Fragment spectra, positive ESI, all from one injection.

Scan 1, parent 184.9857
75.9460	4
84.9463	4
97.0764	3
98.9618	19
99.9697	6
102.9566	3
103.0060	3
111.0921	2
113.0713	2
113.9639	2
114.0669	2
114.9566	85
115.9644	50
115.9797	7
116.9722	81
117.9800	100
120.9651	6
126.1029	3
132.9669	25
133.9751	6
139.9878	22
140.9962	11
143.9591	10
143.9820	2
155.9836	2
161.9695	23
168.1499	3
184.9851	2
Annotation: Reads as inorganic or metal-containing ion. RT 13.9 min.

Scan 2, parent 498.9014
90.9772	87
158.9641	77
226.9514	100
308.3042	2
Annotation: Probably not a sample metabolite as such: salt cluster ion, C7H3O10F6Na6+. RT 13.9 min.

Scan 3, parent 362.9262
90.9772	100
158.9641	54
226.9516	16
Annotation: Probably not a sample metabolite as such: salt cluster ion, C5H5O10Na6+. RT 13.9 min.

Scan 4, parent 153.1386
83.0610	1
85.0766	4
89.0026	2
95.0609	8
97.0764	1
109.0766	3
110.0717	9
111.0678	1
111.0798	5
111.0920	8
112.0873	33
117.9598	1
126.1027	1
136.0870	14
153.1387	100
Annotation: Tentative composition C9H17N2+. The call may need more than this one scan. RT 13.9 min.

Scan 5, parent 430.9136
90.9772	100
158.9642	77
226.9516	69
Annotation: Probably not a sample metabolite as such: salt cluster ion, C6H6O12Na7+. RT 13.9 min.

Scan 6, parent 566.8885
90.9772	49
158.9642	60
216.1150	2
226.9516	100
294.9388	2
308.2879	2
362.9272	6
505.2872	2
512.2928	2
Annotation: Reads as inorganic or metal-containing ion. RT 14.0 min.

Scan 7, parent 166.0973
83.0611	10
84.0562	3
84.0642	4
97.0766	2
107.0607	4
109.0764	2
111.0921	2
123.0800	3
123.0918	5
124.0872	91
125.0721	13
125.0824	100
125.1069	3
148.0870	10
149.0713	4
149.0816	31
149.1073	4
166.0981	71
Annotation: Ion C8H12N3O+, likely [M+H]+ of C8H11N3O; structure open. RT 14.0 min.

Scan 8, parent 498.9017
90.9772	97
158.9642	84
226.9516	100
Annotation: Probably not a sample metabolite as such: salt cluster ion, C7H3O10F6Na6+. RT 14.0 min.

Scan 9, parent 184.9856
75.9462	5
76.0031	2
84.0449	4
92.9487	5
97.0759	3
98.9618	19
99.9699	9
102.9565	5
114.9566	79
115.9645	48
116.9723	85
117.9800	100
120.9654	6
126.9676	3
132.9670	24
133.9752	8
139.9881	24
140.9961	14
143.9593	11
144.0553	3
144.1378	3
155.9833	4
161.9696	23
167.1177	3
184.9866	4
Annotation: Reads as inorganic or metal-containing ion. RT 14.0 min.

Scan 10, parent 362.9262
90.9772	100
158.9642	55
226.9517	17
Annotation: Probably not a sample metabolite as such: salt cluster ion, C5H5O10Na6+. RT 14.0 min.

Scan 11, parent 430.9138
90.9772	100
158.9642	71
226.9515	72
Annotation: Probably not a sample metabolite as such: salt cluster ion, C6H6O12Na7+. RT 14.0 min.

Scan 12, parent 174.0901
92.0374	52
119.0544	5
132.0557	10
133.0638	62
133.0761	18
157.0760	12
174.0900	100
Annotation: By mass alone: 133.0761 C8H9N2+, 132.0557 C7H6N3+. Formula: undetermined. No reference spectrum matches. RT 14.1 min.

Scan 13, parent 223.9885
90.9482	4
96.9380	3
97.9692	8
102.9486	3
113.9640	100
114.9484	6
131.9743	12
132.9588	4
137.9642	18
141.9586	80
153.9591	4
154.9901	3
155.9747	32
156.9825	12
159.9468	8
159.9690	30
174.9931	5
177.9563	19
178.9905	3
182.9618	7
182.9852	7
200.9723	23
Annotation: Reads as inorganic or metal-containing ion. RT 14.1 min.

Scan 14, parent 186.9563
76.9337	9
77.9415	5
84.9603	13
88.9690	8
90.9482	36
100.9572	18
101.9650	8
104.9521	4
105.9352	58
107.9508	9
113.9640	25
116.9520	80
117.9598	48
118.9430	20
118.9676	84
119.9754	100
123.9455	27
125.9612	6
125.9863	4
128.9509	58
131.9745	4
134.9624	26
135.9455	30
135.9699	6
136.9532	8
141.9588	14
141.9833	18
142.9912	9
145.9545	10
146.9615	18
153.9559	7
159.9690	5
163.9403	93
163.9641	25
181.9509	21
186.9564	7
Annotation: Reads as inorganic or metal-containing ion. RT 14.1 min.

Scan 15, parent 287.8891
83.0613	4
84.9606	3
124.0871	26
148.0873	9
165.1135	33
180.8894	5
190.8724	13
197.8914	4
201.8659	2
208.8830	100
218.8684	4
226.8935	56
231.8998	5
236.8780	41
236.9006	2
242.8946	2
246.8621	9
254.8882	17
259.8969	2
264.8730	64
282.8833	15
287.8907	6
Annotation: Reads as inorganic or metal-containing ion. RT 14.1 min.

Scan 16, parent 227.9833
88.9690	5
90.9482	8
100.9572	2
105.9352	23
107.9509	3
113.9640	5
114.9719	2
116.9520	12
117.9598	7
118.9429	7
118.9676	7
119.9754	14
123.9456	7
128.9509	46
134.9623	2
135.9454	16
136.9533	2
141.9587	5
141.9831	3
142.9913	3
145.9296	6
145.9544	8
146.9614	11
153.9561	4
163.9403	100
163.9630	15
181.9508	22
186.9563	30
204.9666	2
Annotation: Reads as inorganic or metal-containing ion. RT 14.1 min.

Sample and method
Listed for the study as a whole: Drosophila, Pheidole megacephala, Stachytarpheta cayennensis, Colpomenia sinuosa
Acquired on: Q Exactive
Preparation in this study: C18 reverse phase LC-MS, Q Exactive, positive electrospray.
Sample: extract: methanol-water (4:1); material: insect; latitude and longitude as deposited: 21.62 N, 158.02 W; method: C18 reverse phase, positive mode, Q Exactive
Study: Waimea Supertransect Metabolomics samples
